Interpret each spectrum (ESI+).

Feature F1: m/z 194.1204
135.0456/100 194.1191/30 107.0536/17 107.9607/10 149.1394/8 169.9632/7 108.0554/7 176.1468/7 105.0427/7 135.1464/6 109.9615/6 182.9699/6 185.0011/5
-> Precursor loses C3H9N to 135.0456. RT = 185 s

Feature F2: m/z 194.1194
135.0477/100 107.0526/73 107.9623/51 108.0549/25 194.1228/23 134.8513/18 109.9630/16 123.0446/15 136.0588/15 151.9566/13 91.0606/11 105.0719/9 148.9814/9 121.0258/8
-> Tentative composition C11H16NO2+. Some main peaks are unassigned, so the spectrum may be mixed. RT = 195 s

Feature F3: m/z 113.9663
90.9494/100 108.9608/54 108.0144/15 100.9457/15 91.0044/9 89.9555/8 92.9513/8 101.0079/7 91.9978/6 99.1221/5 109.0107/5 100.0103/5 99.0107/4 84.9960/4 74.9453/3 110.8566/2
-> Reads as iron adduct ion (FeC2H4NO+). RT = 198 s

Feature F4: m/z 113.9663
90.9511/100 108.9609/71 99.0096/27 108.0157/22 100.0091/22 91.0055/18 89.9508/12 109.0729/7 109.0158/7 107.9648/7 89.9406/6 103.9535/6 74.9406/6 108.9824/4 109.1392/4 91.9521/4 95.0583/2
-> Likely inorganic or metal-containing ion. A better scan would help confirm this. RT = 199 s

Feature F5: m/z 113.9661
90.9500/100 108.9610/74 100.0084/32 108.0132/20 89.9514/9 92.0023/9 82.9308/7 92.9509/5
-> Likely inorganic or metal-containing ion. RT = 201 s

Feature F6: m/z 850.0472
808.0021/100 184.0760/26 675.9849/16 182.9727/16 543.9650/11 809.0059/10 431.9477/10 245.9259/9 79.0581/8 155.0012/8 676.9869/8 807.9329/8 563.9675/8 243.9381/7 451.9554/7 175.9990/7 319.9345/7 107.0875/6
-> Precursor loses C3H6 to 808.0021. RT = 203 s

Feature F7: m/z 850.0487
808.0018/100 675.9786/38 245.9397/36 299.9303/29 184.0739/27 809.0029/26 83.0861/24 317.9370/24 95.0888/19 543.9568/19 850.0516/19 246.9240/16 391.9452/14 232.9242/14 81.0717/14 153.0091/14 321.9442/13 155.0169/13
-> Precursor loses C3H6 to 808.0018. RT = 204 s

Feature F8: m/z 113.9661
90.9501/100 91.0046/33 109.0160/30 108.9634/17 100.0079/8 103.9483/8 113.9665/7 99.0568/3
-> Likely inorganic or metal-containing ion. RT = 207 s

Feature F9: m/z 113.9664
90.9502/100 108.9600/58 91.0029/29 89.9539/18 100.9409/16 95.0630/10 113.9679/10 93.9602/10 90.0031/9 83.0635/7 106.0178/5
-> Likely inorganic or metal-containing ion. A better scan would help confirm this. RT = 210 s

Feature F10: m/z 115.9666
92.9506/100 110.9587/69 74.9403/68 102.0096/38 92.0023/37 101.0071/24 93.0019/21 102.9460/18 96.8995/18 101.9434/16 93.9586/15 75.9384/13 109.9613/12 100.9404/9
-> Likely inorganic or metal-containing ion. RT = 211 s

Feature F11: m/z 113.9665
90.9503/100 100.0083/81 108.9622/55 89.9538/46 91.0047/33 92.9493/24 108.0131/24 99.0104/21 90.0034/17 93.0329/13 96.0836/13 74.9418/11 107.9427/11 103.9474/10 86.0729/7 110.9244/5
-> Likely inorganic or metal-containing ion. RT = 212 s

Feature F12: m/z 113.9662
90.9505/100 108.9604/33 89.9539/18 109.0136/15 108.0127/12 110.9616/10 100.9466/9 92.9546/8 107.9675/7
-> Likely inorganic or metal-containing ion. A better scan would help confirm this. RT = 216 s

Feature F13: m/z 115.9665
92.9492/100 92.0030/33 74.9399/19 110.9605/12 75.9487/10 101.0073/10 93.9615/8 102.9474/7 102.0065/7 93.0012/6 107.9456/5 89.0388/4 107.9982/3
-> Likely inorganic or metal-containing ion. RT = 219 s

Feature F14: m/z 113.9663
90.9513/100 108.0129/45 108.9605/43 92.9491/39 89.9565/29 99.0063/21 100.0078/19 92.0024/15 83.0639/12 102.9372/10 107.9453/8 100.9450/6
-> Likely inorganic or metal-containing ion. A better scan would help confirm this. RT = 220 s

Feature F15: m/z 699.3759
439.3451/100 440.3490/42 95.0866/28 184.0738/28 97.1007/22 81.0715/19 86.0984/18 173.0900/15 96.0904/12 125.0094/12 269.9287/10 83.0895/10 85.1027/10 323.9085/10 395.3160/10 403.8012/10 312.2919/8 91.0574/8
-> Unknown. RT = 222 s

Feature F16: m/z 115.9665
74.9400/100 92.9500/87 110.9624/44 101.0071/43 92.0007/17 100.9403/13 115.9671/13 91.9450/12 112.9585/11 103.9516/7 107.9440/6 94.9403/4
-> Likely inorganic or metal-containing ion. RT = 225 s

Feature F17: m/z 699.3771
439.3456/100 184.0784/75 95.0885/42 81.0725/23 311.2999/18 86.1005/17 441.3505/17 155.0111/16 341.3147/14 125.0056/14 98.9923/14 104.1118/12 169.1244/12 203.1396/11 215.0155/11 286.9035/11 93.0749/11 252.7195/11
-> Tentative composition C32H60O14P+. A better scan would help confirm this. Some main peaks are unassigned, so the spectrum may be mixed. RT = 226 s

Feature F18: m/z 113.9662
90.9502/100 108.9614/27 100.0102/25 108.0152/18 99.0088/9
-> Reads as iron adduct ion (FeC2H4NO+). RT = 239 s

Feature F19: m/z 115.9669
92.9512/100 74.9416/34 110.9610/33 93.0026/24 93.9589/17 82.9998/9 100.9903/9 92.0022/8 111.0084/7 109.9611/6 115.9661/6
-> Likely inorganic or metal-containing ion. RT = 253 s

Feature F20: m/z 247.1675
124.0900/100 148.0872/17 165.1174/16 121.0787/8 79.0551/7(C6H7+) 125.0951/6 212.1047/6 228.2277/6 157.9933/5 149.8520/4
-> Tentative composition C16H23O2+. RT = 255 s

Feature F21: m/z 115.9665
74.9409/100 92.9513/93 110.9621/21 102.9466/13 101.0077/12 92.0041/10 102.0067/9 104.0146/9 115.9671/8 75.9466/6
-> Likely inorganic or metal-containing ion. RT = 258 s

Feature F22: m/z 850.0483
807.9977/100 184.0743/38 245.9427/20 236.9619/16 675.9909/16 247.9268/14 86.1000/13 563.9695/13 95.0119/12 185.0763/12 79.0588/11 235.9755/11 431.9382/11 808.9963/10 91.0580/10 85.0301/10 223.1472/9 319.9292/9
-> Precursor loses C3H6 to 807.9977. RT = 271 s

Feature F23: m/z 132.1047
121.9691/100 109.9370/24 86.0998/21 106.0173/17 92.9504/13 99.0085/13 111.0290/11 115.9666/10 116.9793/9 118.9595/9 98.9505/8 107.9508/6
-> Precursor loses CH2O2 to 86.0998. RT = 280 s

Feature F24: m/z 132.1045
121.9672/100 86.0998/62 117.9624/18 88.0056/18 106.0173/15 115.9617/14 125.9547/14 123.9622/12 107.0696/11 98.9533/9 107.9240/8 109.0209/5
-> Precursor loses CH2O2 to 86.0998. RT = 280 s

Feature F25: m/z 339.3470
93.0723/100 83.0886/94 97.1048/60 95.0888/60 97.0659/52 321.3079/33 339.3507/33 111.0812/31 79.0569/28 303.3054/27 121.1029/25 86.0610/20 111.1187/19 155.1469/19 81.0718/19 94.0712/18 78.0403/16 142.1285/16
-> Unassigned. RT = 283 s

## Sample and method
Organisms in the study include: Mus musculus, Leishmania major
Instrument: maXis
Study: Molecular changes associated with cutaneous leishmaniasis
